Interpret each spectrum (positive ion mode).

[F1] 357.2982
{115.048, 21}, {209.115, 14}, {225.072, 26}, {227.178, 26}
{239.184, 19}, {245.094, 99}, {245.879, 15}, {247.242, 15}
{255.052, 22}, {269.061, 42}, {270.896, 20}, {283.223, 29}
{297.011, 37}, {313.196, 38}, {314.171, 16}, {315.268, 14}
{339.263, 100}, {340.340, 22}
Ion formula probably C21H41O4+. This scan alone may not settle the call. Some main peaks are unassigned, so the spectrum may be mixed. RT 87.1 min.

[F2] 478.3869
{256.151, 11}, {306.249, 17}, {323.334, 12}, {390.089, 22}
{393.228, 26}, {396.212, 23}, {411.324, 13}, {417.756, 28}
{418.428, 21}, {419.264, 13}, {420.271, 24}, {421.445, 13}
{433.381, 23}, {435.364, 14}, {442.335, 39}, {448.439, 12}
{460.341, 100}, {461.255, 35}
Ion formula probably C29H52NO4+. Some main peaks are unassigned, so the spectrum may be mixed. RT 87.2 min.

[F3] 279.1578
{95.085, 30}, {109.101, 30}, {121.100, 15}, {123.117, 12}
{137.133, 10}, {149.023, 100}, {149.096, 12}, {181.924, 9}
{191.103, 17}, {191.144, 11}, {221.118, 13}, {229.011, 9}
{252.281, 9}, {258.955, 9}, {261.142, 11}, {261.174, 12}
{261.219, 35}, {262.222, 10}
Likely formula C16H22O4 ([M+H]+, ion C16H23O4+). RT 87.2 min.
Peak assignments: m/z 95.085 C7H11+ | m/z 109.101 C8H13+ | m/z 121.100 C9H13+ | m/z 123.117 C9H15+ | m/z 137.133 C10H17+ | m/z 149.023 C8H5O3+ | m/z 149.096 C10H13O+
Ranked candidates for C16H22O4 [M+H]+: Dibutyl phthalate, CCCCOC(=O)c1ccccc1C(=O)OCCCC (9%) | Diisobutyl phthalate, CC(C)COC(=O)c1ccccc1C(=O)OCC(C)C (3%) | not listed (88%)

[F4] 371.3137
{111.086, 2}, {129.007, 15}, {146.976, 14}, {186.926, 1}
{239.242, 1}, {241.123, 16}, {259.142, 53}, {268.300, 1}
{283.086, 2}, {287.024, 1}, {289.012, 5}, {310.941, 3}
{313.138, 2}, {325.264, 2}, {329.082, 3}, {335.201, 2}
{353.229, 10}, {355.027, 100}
Ion formula C22H43O4+; adduct and structure open. This scan alone may not settle the call. Some main peaks are unassigned, so the spectrum may be mixed. RT 87.3 min.

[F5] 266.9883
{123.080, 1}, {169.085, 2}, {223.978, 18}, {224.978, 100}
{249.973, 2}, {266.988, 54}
Likely inorganic or metal-containing ion. RT 87.3 min.

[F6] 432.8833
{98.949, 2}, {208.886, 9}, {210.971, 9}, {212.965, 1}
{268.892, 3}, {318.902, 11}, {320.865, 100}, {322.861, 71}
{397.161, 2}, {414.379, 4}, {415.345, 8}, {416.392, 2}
Likely inorganic or metal-containing ion. This scan alone may not settle the call. RT 87.4 min.

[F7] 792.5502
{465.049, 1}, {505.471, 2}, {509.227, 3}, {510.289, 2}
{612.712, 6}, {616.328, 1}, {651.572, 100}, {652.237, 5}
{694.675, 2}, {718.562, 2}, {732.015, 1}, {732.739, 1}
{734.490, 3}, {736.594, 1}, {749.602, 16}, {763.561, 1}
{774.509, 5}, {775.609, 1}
Ion formula C45H79NO8P+; adduct and structure open. This scan alone may not settle the call. RT 87.4 min.
Peak assignments: m/z 651.572 C44H75O3+

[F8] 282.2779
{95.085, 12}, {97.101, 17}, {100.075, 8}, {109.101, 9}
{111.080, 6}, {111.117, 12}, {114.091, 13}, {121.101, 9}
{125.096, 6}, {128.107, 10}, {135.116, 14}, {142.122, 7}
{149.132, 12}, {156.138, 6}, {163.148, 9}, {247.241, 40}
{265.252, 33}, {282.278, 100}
Tentatively the lipid FA 18:1 amide (C18H35NO, [M+H]+). RT 87.5 min.
Peak assignments: m/z 95.085 C7H11+ | m/z 97.101 C7H13+ | m/z 100.075 C5H10NO+ | m/z 109.101 C8H13+ | m/z 111.080 C7H11O+ | m/z 111.117 C8H15+ | m/z 114.091 C6H12NO+ | m/z 121.101 C9H13+ | m/z 125.096 C8H13O+ | m/z 128.107 C7H14NO+ | m/z 135.116 C10H15+ | m/z 142.122 C8H16NO+ | m/z 149.132 C11H17+ | m/z 156.138 C9H18NO+ | m/z 247.241 C18H31+ (loss of H2O + NH3) | m/z 265.252 C18H33O+ (loss of NH3) | m/z 282.278 C18H36NO+ (precursor)

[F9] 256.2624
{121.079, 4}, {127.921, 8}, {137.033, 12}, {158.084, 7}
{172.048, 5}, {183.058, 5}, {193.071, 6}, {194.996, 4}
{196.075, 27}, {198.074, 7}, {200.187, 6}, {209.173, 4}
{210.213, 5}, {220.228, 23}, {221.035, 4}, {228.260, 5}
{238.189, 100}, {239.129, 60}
Ion formula probably C16H34NO+. This scan alone may not settle the call. Some main peaks are unassigned, so the spectrum may be mixed. RT 87.5 min.

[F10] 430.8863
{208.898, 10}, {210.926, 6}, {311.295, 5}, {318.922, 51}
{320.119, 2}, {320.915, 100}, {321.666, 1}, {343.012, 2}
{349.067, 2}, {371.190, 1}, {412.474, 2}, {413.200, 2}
Likely inorganic or metal-containing ion. RT 87.5 min.

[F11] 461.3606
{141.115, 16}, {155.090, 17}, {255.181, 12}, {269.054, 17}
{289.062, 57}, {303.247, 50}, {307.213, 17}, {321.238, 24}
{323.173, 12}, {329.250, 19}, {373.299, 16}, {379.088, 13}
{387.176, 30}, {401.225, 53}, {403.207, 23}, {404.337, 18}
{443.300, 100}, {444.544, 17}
Ion formula probably C29H49O4+. This scan alone may not settle the call. Some main peaks are unassigned, so the spectrum may be mixed. RT 87.5 min.

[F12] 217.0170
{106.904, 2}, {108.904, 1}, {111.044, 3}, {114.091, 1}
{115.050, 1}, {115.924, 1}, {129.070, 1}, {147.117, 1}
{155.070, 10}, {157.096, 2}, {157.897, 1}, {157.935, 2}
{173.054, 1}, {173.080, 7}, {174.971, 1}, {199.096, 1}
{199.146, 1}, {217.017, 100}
Fragments with one fitting formula: 111.044 C6H7O2+. RT 87.6 min.

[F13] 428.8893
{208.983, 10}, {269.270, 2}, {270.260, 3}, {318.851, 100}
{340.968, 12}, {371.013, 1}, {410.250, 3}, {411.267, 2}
Ion formula C9H16Cl6O4P+; adduct and structure open. This scan alone may not settle the call. Some main peaks are unassigned, so the spectrum may be mixed. RT 87.6 min.

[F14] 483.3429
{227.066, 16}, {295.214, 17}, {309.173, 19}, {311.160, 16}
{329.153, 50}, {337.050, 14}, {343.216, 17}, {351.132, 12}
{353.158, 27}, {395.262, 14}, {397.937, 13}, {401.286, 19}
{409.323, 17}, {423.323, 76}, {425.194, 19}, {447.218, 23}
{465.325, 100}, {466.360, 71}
Ion formula probably C29H48NaO4+. Another ion of the same compound would help confirm this. RT 87.6 min.

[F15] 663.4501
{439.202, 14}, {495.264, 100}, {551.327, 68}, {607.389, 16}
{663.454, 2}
[M+H]+ of C42H63O4P, probably Tris(2,4-di-tert-butylphenyl)phosphate, CC(C)(C)c1ccc(OP(=O)(Oc2ccc(C(C)(C)C)cc2C(C)(C)C)Oc2ccc(C(C)(C)C)cc2C(C)(C)C)c(C(C)(C)C)c1. RT 87.7 min.
Peak assignments: m/z 439.202 C26H32O4P+ | m/z 495.264 C30H40O4P+ | m/z 551.327 C34H48O4P+ | m/z 607.389 C38H56O4P+ (loss of C4H8) | m/z 663.454 C42H64O4P+ (precursor)
Ranked candidates for C42H63O4P [M+H]+: Tris(2,4-di-tert-butylphenyl)phosphate, CC(C)(C)c1ccc(OP(=O)(Oc2ccc(C(C)(C)C)cc2C(C)(C)C)Oc2ccc(C(C)(C)C)cc2C(C)(C)C)c(C(C)(C)C)c1 (80%) | tris(3,5-ditert-butylphenyl) phosphate, CC(C)(C)c1cc(OP(=O)(Oc2cc(C(C)(C)C)cc(C(C)(C)C)c2)Oc2cc(C(C)(C)C)cc(C(C)(C)C)c2)cc(C(C)(C)C)c1 (4%) | not listed (16%)

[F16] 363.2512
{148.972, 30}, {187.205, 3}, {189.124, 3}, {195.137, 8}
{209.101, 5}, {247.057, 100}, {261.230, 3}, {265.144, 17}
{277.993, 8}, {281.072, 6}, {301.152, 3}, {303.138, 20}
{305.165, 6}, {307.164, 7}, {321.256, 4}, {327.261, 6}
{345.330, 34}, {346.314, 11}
Ion formula probably C22H35O4+. Some main peaks are unassigned, so the spectrum may be mixed. RT 87.8 min.

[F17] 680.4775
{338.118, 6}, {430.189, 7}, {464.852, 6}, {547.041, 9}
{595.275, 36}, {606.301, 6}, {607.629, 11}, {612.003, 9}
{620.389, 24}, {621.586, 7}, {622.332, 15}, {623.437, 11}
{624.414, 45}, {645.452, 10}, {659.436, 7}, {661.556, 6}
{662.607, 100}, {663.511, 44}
Ion formula probably C42H67NO4P+. Another ion of the same compound would help confirm this. Some main peaks are unassigned, so the spectrum may be mixed. RT 87.8 min.

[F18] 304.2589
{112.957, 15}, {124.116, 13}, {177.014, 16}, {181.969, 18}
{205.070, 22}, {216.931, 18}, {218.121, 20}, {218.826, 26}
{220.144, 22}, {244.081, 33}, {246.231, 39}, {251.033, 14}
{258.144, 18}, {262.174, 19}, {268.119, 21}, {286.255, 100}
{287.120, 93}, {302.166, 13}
Ion formula C18H35NNaO+; adduct and structure open. Another ion of the same compound would help confirm this. Some main peaks are unassigned, so the spectrum may be mixed. RT 87.8 min.

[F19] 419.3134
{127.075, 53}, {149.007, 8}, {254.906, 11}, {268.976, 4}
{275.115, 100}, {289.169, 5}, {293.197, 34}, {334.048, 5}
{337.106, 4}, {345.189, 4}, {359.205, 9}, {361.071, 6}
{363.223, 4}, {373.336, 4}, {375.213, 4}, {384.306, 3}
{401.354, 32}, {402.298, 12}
Ion formula probably C26H43O4+. Some main peaks are unassigned, so the spectrum may be mixed. RT 87.9 min.

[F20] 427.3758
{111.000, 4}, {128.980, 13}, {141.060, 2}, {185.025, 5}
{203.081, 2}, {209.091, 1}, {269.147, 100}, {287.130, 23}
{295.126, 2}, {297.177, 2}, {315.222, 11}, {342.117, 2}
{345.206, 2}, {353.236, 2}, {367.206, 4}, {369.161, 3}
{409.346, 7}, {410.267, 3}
Ion formula C26H51O4+; adduct and structure open. This scan alone may not settle the call. Some main peaks are unassigned, so the spectrum may be mixed. RT 88.0 min.

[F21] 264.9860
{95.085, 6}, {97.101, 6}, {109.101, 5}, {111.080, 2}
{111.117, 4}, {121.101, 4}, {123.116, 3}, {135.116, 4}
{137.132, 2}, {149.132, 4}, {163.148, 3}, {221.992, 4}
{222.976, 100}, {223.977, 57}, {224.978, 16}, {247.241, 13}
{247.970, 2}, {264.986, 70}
Mass differences fit C2H2O to 222.976. RT 88.0 min.

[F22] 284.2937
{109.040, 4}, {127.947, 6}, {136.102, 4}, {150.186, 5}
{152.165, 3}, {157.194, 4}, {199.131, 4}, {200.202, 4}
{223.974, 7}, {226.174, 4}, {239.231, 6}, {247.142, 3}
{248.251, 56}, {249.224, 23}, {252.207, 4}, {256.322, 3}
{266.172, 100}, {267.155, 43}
Ion formula probably C18H38NO+. RT 88.0 min.

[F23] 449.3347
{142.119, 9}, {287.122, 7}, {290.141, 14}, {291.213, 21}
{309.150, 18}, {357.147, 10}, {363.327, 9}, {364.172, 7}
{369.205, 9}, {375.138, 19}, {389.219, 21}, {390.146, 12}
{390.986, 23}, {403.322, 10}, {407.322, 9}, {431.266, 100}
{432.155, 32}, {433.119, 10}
Ion formula probably C26H45N2O4+. This scan alone may not settle the call. RT 88.0 min.

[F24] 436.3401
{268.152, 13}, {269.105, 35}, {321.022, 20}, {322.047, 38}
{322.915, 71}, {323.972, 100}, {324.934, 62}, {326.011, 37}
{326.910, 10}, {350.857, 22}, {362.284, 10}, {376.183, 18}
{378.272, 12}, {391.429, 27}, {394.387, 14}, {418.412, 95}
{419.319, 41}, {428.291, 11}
Ion formula probably C26H46NO4+. Some main peaks are unassigned, so the spectrum may be mixed. RT 88.1 min.

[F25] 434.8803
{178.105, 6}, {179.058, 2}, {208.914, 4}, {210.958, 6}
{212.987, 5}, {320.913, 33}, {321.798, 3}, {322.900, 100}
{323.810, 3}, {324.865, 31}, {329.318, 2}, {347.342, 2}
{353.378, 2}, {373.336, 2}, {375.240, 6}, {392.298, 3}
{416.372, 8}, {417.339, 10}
Likely inorganic or metal-containing ion. This scan alone may not settle the call. RT 88.1 min.

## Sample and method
Source: Mus musculus
Instrument: LTQ Orbitrap Velos
Sample metadata: strain: C57BL/6J; material: brain cortex; treatment: West Nile virus E218A mutant; extract: MPLEx chloroform/methanol, lipid phase; method: LC-MS/MS lipidomics, positive mode, C18 150 mm; time: 2 days
Study: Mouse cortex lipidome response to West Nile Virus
